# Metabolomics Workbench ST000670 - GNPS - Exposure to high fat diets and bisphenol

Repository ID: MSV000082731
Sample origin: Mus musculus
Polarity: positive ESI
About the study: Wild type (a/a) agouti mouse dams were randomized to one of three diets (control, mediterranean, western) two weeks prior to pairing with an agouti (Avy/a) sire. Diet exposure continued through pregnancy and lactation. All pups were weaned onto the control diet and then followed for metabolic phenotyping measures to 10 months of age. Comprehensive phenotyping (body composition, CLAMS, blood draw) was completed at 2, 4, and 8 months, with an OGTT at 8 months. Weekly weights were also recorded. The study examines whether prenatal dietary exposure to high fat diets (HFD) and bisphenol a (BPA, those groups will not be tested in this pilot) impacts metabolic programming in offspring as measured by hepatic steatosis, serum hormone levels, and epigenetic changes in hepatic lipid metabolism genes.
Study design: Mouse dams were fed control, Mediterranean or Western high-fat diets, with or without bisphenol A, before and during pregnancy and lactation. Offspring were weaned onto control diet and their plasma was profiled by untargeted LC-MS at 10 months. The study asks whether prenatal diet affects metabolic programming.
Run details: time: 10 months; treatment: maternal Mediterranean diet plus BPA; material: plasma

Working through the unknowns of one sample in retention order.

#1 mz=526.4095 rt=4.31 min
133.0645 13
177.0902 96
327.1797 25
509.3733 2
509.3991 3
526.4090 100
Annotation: Formula candidates: C30H56NO6+ 0.57. If C30H56NO6+: fragment formulas: 327.1797 C17H27O6+, 177.0902 C11H13O2+, 133.0645 C9H9O+.

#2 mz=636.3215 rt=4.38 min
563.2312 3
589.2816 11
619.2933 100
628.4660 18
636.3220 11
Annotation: Precursor loses NH3 to 619.2933. Formula candidates: C29H50NO14+ 0.48; C33H52NO7P2+ 0.12.

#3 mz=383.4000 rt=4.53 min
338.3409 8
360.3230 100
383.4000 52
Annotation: Best ion formula, uncertain: C24H51N2O+. A better scan would help confirm this. Much of the strong signal is not assigned to this ion.

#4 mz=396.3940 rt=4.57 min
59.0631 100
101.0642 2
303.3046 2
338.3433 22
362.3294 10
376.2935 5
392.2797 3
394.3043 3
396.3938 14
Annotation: Best ion formula, uncertain: C24H50N3O+. This ion alone may not settle the call. Much of the strong signal is not assigned to this ion.

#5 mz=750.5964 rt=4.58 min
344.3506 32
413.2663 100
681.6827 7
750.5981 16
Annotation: Formula candidates: C41H85NO8P+ 0.30.

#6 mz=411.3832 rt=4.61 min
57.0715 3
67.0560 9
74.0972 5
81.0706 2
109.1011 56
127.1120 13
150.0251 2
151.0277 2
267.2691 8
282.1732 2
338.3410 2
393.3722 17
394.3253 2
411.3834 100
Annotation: Precursor loses H2O to 393.3722. Formula candidates: C26H51O3+ 0.95. The first would be C26H50O3 as [M+H]+. If C26H51O3+: fragment formulas: 393.3722 C26H49O2+, 267.2691 C18H35O+, 127.1120 C8H15O+, 109.1011 C8H13+.

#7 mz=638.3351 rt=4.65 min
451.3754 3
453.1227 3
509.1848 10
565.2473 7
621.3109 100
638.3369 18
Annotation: Best ion formula, uncertain: C33H54NO7P2+.
Ranked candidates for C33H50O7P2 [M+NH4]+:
  CC(C)(C)c1ccc(OP2OCC3(CO2)COP(=O)(Oc2ccc(C(C)(C)C)cc2C(C)(C)C)OC3)c(C(C)(C)C)c1, p=0.39
  something else, p=0.61
Peak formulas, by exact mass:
  509.1848 C25H35O7P2+
  565.2473 C29H43O7P2+ loss of C4H11N
  621.3109 C33H51O7P2+ loss of NH3
  638.3369 precursor

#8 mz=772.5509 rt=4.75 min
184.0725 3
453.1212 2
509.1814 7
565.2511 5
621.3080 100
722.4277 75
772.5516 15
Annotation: Best ion formula, uncertain: C42H79NO9P+. A better scan would help confirm this. Much of the strong signal is not assigned to this ion.

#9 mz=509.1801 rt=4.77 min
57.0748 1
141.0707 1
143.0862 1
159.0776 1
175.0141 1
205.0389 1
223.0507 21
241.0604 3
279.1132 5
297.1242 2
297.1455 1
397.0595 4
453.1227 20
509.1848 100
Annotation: Reads as metal adduct ion.

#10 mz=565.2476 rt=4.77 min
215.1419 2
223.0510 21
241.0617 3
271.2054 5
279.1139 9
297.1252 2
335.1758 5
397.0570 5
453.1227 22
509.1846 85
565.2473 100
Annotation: Best ion formula, uncertain: C29H43O7P2+.
Peak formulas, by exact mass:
  223.0510 C11H12O3P+
  271.2054 C19H27O+
  453.1227 C21H27O7P2+
  509.1846 C25H35O7P2+ loss of C4H8
  565.2473 precursor

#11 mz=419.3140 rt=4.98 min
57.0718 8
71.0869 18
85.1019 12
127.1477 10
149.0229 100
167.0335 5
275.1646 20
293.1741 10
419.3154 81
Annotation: [M+H]+ of C26H42O4; probably Diisononyl phthalate, CC(C)CCCCCCOC(=O)c1ccccc1C(=O)OCCCCCCC(C)C or a near isomer.
Ranked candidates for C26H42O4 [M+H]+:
  Diisononyl phthalate, CC(C)CCCCCCOC(=O)c1ccccc1C(=O)OCCCCCCC(C)C, p=0.76
  Bis(3,5,5-trimethylhexyl) phthalate, CC(CCOC(=O)c1ccccc1C(=O)OCCC(C)CC(C)(C)C)CC(C)(C)C, p=0.08
  something else, p=0.16
Peak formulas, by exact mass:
  85.1019 C6H13+
  127.1477 C9H19+
  149.0229 C8H5O3+
  167.0335 C8H7O4+
  275.1646 C17H23O3+
  293.1741 C17H25O4+
  419.3154 precursor

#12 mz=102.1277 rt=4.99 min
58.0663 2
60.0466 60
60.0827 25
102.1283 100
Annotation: Best ion formula, uncertain: C6H16N+.

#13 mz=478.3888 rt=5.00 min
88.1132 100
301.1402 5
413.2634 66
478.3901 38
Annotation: Best ion formula, uncertain: C29H52NO4+. A better scan would help confirm this.

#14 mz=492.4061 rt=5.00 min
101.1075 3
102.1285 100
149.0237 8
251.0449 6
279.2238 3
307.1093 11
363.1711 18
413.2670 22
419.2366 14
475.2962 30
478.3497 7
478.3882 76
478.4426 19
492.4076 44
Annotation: Best ion formula, uncertain: C30H54NO4+. A better scan would help confirm this.
Peak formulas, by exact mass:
  149.0237 C8H5O3+
  478.3882 C29H52NO4+ loss of CH2
  492.4076 precursor

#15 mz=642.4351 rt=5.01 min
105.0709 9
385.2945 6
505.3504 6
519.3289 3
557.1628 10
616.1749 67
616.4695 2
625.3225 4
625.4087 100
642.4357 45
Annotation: Precursor loses NH3 to 625.4087. By mass alone: 105.0709 C8H9+.

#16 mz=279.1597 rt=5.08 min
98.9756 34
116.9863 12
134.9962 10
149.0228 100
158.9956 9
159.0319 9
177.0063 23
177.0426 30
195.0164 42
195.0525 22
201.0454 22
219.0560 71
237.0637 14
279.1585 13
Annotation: C16H23O4+; most likely C16H22O4 as [M+H]+. No structure assigned.

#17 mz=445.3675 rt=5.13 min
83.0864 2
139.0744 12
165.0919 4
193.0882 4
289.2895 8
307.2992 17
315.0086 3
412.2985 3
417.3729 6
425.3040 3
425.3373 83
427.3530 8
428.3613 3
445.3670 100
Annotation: Ion formula C29H49O3+; adduct and structure open. A better scan would help confirm this.

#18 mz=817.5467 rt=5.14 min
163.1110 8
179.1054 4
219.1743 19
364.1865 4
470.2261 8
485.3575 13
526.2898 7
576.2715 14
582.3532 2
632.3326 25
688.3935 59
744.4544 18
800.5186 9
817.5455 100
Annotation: Best ion formula, uncertain: C48H73N4O7+. Class: Benzene and substituted derivatives. A better scan would help confirm this.
Peak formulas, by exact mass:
  163.1110 C11H15O+
  219.1743 C15H23O+
  364.1865 C18H26N3O5+
  470.2261 C25H32N3O6+
  485.3575 C26H49N2O6+
  526.2898 C29H40N3O6+
  576.2715 C32H38N3O7+
  632.3326 C36H46N3O7+
  688.3935 C40H54N3O7+
  744.4544 C44H62N3O7+ loss of C4H11N
  800.5186 C48H70N3O7+ loss of NH3
  817.5455 precursor

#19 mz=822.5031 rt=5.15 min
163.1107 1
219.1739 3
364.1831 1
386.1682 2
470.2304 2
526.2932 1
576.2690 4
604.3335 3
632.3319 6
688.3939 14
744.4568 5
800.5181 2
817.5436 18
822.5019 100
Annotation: Best ion formula, uncertain: C48H69N3NaO7+. This ion alone may not settle the call.
Peak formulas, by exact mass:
  219.1739 C15H23O+
  604.3335 C33H47N3NaO6+
  822.5019 precursor

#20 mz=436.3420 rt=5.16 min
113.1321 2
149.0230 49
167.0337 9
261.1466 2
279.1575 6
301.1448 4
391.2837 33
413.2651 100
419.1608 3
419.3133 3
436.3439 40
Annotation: Ion formula C26H46NO4+; adduct and structure open. A better scan would help confirm this.

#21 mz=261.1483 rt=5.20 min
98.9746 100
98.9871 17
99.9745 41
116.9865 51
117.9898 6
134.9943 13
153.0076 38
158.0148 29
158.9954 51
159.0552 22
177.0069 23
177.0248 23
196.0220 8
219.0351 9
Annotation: Best ion formula, uncertain: C16H21O3+. This ion alone may not settle the call. Much of the strong signal is not assigned to this ion.

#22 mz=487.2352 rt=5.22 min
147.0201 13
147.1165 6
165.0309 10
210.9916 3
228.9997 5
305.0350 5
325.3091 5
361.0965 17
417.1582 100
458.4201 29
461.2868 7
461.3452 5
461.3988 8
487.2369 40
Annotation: C24H41O6P2+; most likely C24H40O6P2 as [M+H]+. No structure assigned.
Ranked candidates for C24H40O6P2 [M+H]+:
  CC(C)(C)COP1OCC2(CO1)COP(Oc1ccc(C(C)(C)C)cc1C(C)(C)C)OC2 (in silico), p=0.20
  something else, p=0.80
Peak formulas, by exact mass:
  147.0201 C5H8O3P+
  147.1165 C11H15+
  305.0350 C11H15O6P2+
  325.3091 C21H41O2+
  361.0965 C15H23O6P2+
  417.1582 C19H31O6P2+ loss of C5H10
  487.2369 precursor

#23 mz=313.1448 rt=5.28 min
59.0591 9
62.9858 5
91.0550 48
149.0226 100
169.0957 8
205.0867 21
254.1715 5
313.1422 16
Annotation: [M+H]+ of C19H20O4; probably Benzyl butyl phthalate, CCCCOC(=O)c1ccccc1C(=O)OCc1ccccc1 or a near isomer. Class: Benzene and substituted derivatives.
Ranked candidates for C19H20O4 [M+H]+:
  Benzyl butyl phthalate, CCCCOC(=O)c1ccccc1C(=O)OCc1ccccc1, p=0.44
  something else, p=0.56
Peak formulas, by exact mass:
  91.0550 C7H7+
  149.0226 C8H5O3+
  205.0867 C12H13O3+
  313.1422 precursor

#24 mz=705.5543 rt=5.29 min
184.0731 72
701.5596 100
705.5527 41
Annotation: Best ion formula, uncertain: C38H78N2O7P+.

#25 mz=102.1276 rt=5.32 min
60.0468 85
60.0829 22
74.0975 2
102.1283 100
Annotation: Best ion formula, uncertain: C6H16N+.

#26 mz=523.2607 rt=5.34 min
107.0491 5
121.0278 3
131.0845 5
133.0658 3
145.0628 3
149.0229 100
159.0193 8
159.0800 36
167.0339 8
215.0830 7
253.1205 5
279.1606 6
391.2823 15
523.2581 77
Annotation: Best ion formula, uncertain: C31H40O5P+.

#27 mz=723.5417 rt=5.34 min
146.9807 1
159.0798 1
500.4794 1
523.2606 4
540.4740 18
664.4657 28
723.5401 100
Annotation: A weak lead: SM 34:2;O2, C39H77N2O6P, [M+Na]+.
Peak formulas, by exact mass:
  664.4657 C36H68NNaO6P+ loss of C3H9N
  723.5401 precursor

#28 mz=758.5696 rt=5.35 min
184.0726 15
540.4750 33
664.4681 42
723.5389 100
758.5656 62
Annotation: Ion formula C42H81NO8P+; adduct and structure open. A better scan would help confirm this.

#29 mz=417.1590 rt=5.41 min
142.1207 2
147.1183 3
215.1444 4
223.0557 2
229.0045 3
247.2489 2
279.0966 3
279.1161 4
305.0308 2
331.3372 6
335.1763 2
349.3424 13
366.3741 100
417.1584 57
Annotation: Ion formula C19H31O6P2+; adduct and structure open. A better scan would help confirm this. Much of the strong signal is not assigned to this ion.
